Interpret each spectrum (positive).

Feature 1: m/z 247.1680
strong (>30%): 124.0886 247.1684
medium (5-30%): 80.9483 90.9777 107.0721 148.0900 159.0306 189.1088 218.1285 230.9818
Ion formula probably C16H23O2+. Eluted at 11.5 min.

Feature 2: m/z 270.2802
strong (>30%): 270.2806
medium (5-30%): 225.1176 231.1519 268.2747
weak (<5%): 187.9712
Ion formula probably C17H36NO+. This scan alone may not settle the call. Eluted at 11.4 min.

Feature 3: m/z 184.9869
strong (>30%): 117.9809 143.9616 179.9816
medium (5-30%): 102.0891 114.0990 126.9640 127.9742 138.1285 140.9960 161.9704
Reads as inorganic or metal-containing ion. Eluted at 12.3 min.

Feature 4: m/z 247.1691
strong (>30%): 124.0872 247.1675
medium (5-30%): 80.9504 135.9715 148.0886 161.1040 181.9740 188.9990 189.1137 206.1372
Possibly a dimer of the ion at 124.0872. Formula candidates: C16H23O2+, score 0.34. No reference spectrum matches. Eluted at 12.1 min.

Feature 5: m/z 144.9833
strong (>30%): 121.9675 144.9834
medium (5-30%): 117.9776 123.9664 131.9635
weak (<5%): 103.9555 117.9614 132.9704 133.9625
Ion formula probably C5H2N2NaS+. This scan alone may not settle the call. Much of the strong signal is not assigned to this ion. Eluted at 11.6 min.

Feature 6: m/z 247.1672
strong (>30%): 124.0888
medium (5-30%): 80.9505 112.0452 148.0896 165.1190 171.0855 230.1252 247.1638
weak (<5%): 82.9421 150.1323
Ion formula probably C12H19N6+. This scan alone may not settle the call. Much of the strong signal is not assigned to this ion. Eluted at 11.7 min.

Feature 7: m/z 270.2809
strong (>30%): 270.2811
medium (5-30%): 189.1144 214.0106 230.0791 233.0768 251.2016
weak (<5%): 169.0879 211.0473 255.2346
Ion formula probably C17H36NO+. This scan alone may not settle the call. Eluted at 11.7 min.

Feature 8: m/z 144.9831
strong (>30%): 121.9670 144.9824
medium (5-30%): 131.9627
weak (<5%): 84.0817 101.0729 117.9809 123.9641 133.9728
Ion formula probably C5H2N2NaS+. This scan alone may not settle the call. Much of the strong signal is not assigned to this ion. Eluted at 11.6 min.

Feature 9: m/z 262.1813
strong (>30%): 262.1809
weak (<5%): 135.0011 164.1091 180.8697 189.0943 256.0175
Ion formula probably C16H24NO2+. This scan alone may not settle the call. Eluted at 11.4 min.

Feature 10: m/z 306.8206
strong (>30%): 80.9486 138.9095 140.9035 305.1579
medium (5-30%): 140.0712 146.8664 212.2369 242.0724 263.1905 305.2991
Reads as inorganic or metal-containing ion. This scan alone may not settle the call. Eluted at 12.5 min.

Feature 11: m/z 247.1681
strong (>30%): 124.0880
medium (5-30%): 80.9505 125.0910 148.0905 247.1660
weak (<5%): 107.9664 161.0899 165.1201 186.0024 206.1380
Ion formula probably C12H19N6+. This scan alone may not settle the call. Eluted at 12.0 min.

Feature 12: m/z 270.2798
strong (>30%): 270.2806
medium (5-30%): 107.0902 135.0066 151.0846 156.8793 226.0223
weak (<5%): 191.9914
Ion formula probably C17H36NO+. This scan alone may not settle the call. Eluted at 11.5 min.

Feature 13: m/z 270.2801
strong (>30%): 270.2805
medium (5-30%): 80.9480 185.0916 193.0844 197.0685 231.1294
Ion formula probably C17H36NO+. This scan alone may not settle the call. Eluted at 12.4 min.

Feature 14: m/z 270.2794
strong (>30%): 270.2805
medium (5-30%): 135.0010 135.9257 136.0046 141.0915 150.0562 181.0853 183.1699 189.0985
Ion formula probably C17H36NO+. This scan alone may not settle the call. Eluted at 11.4 min.

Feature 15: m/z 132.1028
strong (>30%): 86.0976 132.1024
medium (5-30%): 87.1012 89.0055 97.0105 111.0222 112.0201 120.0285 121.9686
Ion formula probably C6H14NO2+. This scan alone may not settle the call. Eluted at 12.4 min.

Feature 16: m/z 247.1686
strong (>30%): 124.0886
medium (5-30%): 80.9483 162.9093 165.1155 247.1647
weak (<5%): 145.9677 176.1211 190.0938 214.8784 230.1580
Ion formula probably C12H19N6+. This scan alone may not settle the call. Much of the strong signal is not assigned to this ion. Eluted at 11.9 min.

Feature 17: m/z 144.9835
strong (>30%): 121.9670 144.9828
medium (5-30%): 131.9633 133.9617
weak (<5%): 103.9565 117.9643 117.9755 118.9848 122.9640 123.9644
Ion formula probably C5H2N2NaS+. This spectrum alone may not be enough to confirm it. Much of the strong signal is not assigned to this ion. Eluted at 12.2 min.

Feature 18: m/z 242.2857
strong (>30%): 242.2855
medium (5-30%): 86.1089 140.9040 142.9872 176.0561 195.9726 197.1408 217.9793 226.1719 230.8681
Ion formula probably C16H36N+. This scan alone may not settle the call. Eluted at 12.2 min.

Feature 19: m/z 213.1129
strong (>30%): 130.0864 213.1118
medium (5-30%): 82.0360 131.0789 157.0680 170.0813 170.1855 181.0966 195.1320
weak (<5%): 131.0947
Ion formula probably C10H14N4Na+. This scan alone may not settle the call. Eluted at 12.4 min.

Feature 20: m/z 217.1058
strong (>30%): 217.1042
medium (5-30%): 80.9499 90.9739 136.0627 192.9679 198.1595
Reads as inorganic or metal-containing ion. This scan alone may not settle the call. Eluted at 12.0 min.

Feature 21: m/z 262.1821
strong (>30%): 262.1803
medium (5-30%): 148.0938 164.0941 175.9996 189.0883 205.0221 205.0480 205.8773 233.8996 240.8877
Ion formula probably C16H24NO2+. This scan alone may not settle the call. Eluted at 12.0 min.

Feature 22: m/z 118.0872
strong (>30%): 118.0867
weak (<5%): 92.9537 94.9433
Ion formula probably C5H12NO2+. This scan alone may not settle the call. Eluted at 11.2 min.

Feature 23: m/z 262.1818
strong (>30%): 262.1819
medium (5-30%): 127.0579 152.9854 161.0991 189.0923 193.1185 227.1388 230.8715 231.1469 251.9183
Ion formula probably C16H24NO2+. This scan alone may not settle the call. Eluted at 12.0 min.

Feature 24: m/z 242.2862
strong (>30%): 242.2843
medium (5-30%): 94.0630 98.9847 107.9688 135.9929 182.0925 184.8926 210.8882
Ion formula probably C16H36N+. This scan alone may not settle the call. Eluted at 12.2 min.

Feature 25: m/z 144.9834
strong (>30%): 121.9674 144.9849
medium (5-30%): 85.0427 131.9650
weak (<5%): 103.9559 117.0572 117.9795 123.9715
Likely chromium adduct ion: CrC2H7NO3+. Eluted at 11.7 min.

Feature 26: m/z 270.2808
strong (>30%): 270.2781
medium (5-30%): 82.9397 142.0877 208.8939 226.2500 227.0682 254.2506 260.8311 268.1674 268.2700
Ion formula probably C17H36NO+. This scan alone may not settle the call. Eluted at 12.1 min.

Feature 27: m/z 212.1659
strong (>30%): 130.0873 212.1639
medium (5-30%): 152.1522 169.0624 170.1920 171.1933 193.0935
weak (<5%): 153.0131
Likely formula C12H21NO2 ([M+H]+, ion C12H22NO2+). This scan alone may not settle the call. Eluted at 11.9 min.
Peaks: m/z 130.0873 C6H12NO2+; m/z 212.1639 precursor
Candidates for C12H21NO2 [M+H]+, with the chance of each: 0.15 cyclohexyl piperidine-2-carboxylate, O=C(OC1CCCCC1)C1CCCCN1; 0.06 1-cyclohexylpiperidine-2-carboxylic acid, O=C(O)C1CCCCN1C1CCCCC1; 0.79 none of these

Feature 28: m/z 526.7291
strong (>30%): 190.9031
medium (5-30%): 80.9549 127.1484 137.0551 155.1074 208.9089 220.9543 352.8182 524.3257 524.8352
Formula: undetermined. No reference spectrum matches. Eluted at 12.4 min.

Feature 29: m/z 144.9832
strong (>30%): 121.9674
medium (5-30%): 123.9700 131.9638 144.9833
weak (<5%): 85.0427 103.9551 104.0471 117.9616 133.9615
Ion formula probably C5H2N2NaS+. This scan alone may not settle the call. Much of the strong signal is not assigned to this ion. Eluted at 11.1 min.

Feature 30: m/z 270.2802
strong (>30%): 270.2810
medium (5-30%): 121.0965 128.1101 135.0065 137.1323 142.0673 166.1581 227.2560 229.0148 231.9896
Ion formula probably C17H36NO+. This scan alone may not settle the call. Eluted at 12.1 min.

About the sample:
Instrument: maXis
Study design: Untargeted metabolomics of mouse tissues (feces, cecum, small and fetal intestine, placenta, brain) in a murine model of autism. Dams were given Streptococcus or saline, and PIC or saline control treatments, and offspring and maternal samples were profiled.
Run type: pooled QC
Title: CalTech murine model autism study
Repository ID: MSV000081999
